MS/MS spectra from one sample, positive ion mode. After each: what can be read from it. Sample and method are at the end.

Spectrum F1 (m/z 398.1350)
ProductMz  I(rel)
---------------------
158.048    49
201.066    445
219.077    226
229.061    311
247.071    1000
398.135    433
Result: Likely formula C20H19N3O6 ([M+H]+, ion C20H20N3O6+). Estimated probability 0.71. Retention 3.4 min.
Annotated peaks: 398.135 = precursor; 247.071 = C12H11N2O4+; 229.061 = C12H9N2O3+; 219.077 = C11H11N2O3+; 201.066 = C11H9N2O2+

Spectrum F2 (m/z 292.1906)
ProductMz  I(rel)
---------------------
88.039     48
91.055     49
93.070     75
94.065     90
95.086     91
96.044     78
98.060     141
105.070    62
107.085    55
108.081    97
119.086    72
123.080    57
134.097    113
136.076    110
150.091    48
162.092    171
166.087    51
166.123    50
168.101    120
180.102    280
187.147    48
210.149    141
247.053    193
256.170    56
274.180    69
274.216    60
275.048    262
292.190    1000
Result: Likely formula C17H25NO3 ([M+H]+, ion C17H26NO3+). Estimated probability 0.76. Retention 3.4 min.
Chance of each structure for C17H25NO3 [M+H]+: Cyclizidine, CC(C=CC1CC1)=CC1C(O)C(C)(O)C2C3OC3CCN12: 0.08; other: 0.92
Annotated peaks: 292.190 = precursor; 274.180 = C17H24NO2+ (H2O lost); 256.170 = C17H22NO+ (2 H2O lost); 210.149 = C12H20NO2+ (C5H6O lost); 187.147 = C14H19+; 180.102 = C10H14NO2+; 168.101 = C9H14NO2+; 166.123 = C10H16NO+; 166.087 = C9H12NO2+; 162.092 = C10H12NO+; 150.091 = C9H12NO+; 136.076 = C8H10NO+; 134.097 = C9H12N+; 123.080 = C8H11O+; 119.086 = C9H11+; 108.081 = C7H10N+; 107.085 = C8H11+; 105.070 = C8H9+; 98.060 = C5H8NO+; 96.044 = C5H6NO+; 95.086 = C7H11+; 94.065 = C6H8N+; 93.070 = C7H9+; 91.055 = C7H7+; 88.039 = C3H6NO2+

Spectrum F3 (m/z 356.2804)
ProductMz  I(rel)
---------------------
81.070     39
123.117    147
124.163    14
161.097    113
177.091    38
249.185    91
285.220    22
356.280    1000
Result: Formula candidates: C20H38NO4+ (75% of fragment height). Assuming C20H38NO4+: fragment formulas: 285.220 C20H29O+, 177.091 C11H13O2+, 161.097 C11H13O+, 123.117 C9H15+, 81.070 C6H9+. Retention 3.3 min.

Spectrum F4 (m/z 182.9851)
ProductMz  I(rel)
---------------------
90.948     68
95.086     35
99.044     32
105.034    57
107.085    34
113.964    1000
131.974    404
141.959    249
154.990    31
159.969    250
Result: Likely inorganic or metal-containing ion. Estimated probability 0.80. Retention 3.5 min.

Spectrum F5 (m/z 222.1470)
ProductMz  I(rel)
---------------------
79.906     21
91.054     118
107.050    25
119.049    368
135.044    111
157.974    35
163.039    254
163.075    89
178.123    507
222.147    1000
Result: Ion formula probably C11H21NNaO2+. Retention 3.3 min.

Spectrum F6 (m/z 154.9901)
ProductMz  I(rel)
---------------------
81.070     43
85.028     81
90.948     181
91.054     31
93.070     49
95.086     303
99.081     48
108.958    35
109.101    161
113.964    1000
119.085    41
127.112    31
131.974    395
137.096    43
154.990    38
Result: Probably not a sample metabolite as such: iron adduct ion, FeC4H7N2O+. Estimated probability 0.92. Retention 3.4 min.

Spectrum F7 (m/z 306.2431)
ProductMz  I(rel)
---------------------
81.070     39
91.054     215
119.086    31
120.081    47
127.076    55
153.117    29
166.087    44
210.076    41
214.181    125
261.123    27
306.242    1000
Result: Likely formula C19H32NO2 ([M]+, ion C19H32NO2+). Estimated probability 0.79. Retention 3.3 min.
Chance of each structure: C[N+](C)(CCCCCCCCCC(=O)O)Cc1ccccc1 as [M]+ (in silico): 0.16; O=C(O)CCCCCCCCCCCNCc1ccccc1 as [M+H]+ (in silico): 0.03; other: 0.81
Annotated peaks: 306.242 = precursor; 214.181 = C12H24NO2+ (C7H8 lost); 166.087 = C9H12NO2+; 127.076 = C7H11O2+; 120.081 = C8H10N+; 119.086 = C9H11+; 91.054 = C7H7+; 81.070 = C6H9+

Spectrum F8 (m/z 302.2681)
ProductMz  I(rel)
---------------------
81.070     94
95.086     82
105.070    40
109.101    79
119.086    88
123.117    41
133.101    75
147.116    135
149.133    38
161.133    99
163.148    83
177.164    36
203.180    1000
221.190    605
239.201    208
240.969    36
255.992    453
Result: Ion formula probably C17H36NO3+. Estimated probability 0.70. Retention 3.5 min.
Annotated peaks: 239.201 = C15H27O2+ (C2H9NO lost); 221.190 = C15H25O+ (C2H11NO2 lost); 203.180 = C15H23+ (C2H13NO3 lost); 163.148 = C12H19+; 161.133 = C12H17+; 147.116 = C11H15+; 133.101 = C10H13+; 123.117 = C9H15+; 119.086 = C9H11+; 109.101 = C8H13+; 95.086 = C7H11+; 81.070 = C6H9+

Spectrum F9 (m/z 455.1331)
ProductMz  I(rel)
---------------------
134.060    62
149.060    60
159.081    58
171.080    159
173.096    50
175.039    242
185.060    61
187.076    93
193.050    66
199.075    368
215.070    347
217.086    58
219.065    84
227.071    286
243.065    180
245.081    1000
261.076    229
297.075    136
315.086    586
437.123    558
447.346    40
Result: Ion formula probably C24H23O9+. Estimated probability 0.65. Retention 3.2 min.
Annotated peaks: 437.123 = C24H21O8+ (H2O lost); 315.086 = C17H15O6+; 297.075 = C17H13O5+; 261.076 = C14H13O5+; 245.081 = C14H13O4+; 243.065 = C14H11O4+; 227.071 = C14H11O3+; 219.065 = C12H11O4+; 217.086 = C13H13O3+; 215.070 = C13H11O3+; 199.075 = C13H11O2+; 193.050 = C10H9O4+; 187.076 = C12H11O2+; 185.060 = C12H9O2+; 175.039 = C10H7O3+; 173.096 = C12H13O+; 171.080 = C12H11O+; 159.081 = C11H11O+; 149.060 = C9H9O2+

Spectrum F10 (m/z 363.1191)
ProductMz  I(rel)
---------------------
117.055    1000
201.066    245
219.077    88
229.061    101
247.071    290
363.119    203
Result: Neutral losses: C6H10O5 to 201.066. Formula candidates: C17H19N2O7+ (100% of fragment height). If right, neutral C17H18N2O7, [M+H]+. Assuming C17H19N2O7+: peaks explained: 247.071 C12H11N2O4+, 229.061 C12H9N2O3+, 219.077 C11H11N2O3+, 201.066 C11H9N2O2+, 117.055 C5H9O3+. Retention 3.2 min.

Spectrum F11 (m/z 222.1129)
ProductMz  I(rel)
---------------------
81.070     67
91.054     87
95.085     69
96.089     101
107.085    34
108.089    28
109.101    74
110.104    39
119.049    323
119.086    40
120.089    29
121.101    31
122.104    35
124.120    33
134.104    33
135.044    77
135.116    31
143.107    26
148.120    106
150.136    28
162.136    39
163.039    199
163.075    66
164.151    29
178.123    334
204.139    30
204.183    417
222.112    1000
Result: Ion formula probably C12H16NO3+. Estimated probability 0.66. Retention 3.4 min.
Annotated peaks: 222.112 = precursor; 178.123 = C11H16NO+ (CO2 lost); 163.075 = C10H11O2+ (C2H5NO lost); 163.039 = C9H7O3+ (C3H9N lost); 135.116 = C10H15+ (C2HNO3 lost); 135.044 = C8H7O2+ (C4H9NO lost); 121.101 = C9H13+; 119.086 = C9H11+; 119.049 = C8H7O+; 109.101 = C8H13+; 107.085 = C8H11+; 95.085 = C7H11+; 91.054 = C7H7+; 81.070 = C6H9+

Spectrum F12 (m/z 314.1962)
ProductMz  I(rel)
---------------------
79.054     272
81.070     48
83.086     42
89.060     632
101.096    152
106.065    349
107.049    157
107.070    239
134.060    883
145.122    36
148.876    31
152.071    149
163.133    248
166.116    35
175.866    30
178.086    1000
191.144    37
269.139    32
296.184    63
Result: Formula candidates: C16H28NO5+ (77% of fragment height). If right, neutral C16H27NO5, [M+H]+. Assuming C16H28NO5+: peaks explained: 163.133 C8H19O3+, 152.071 C8H10NO2+, 134.060 C8H8NO+, 107.070 C4H11O3+, 107.049 C7H7O+, 106.065 C7H8N+, 101.096 C6H13O+, 89.060 C4H9O2+, 83.086 C6H11+, 81.070 C6H9+, 79.054 C6H7+. Retention 3.5 min.

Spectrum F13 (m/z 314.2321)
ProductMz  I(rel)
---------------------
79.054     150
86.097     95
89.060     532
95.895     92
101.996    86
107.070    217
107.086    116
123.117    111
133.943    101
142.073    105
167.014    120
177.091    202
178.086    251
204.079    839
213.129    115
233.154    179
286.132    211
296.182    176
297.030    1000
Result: Ion formula probably C17H32NO4+. Another ion of the same compound would help confirm this. Retention 3.4 min.

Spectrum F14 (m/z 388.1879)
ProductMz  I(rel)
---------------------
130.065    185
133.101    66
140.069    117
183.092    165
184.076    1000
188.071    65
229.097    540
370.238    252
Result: Low-mass fragments fit 133.101 C10H13+, 130.065 C9H8N+. Often a marker: 130.065 (indole methylene); isomers are possible. Retention 3.3 min.

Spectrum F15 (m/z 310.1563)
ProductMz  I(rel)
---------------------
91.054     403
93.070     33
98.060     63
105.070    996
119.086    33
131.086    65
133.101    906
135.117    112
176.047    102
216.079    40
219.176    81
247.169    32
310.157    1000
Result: Low-mass fragments fit 135.117 C10H15+, 133.101 C10H13+, 131.086 C10H11+, 105.070 C8H9+, 91.054 C7H7+. Often a marker: 91.054 (benzyl or tropylium); isomers are possible. Formula candidates: C17H25ClNO2+ (87% of fragment height). Retention 3.5 min.

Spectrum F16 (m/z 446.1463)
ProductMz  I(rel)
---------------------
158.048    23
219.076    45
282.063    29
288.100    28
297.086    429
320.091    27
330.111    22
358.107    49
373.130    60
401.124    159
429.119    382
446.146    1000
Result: Neutral losses: NH3 to 429.119, CH3NO to 401.124. Formula candidates: C21H25N3O6P+ (94% of fragment height); C22H25ClN3O5+ (91% of fragment height). Retention 3.2 min.

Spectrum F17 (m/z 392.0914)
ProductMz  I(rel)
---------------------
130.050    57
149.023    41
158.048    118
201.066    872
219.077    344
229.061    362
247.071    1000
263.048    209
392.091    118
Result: Likely formula C17H17N3O6S ([M+H]+, ion C17H18N3O6S+). Estimated probability 0.78. Retention 3.4 min.
Chance of each structure for C17H17N3O6S [M+H]+: COc1cc(C(=O)SCC(NC(C)=O)C(=O)O)nc(-c2ccccn2)c1O (in silico): 0.14; other: 0.86
Annotated peaks: 392.091 = precursor; 263.048 = C12H11N2O3S+; 247.071 = C12H11N2O4+; 229.061 = C12H9N2O3+; 219.077 = C11H11N2O3+; 201.066 = C11H9N2O2+; 158.048 = C9H6N2O+•; 149.023 = C8H5O3+; 130.050 = C5H8NO3+

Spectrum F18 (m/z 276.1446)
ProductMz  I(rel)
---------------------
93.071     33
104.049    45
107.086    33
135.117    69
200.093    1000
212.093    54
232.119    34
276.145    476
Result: Ion formula probably C12H22NO6+. Another ion of the same compound would help confirm this. Retention 3.5 min.

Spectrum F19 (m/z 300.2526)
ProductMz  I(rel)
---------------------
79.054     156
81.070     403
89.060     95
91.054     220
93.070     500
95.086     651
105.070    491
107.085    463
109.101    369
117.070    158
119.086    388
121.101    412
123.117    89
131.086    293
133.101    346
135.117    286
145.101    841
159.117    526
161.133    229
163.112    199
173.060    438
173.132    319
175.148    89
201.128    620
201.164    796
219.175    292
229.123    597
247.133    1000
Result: Low-mass fragments fit 123.117 C9H15+, 109.101 C8H13+, 95.086 C7H11+, 93.070 C7H9+, 91.054 C7H7+, 89.060 C4H9O2+, 81.070 C6H9+, 79.054 C6H7+. Often a marker: 91.054 (benzyl or tropylium); isomers are possible. Retention 3.4 min.

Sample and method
Source: Amycolatopsis
MS platform: Q-Exactive
Preparation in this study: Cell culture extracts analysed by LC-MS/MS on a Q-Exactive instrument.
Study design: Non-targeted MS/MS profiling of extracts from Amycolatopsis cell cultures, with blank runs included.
Material: cell culture extract
Method: Q-Exactive LC-MS/MS
Dataset: Amycolatopsis Extracts
Accession: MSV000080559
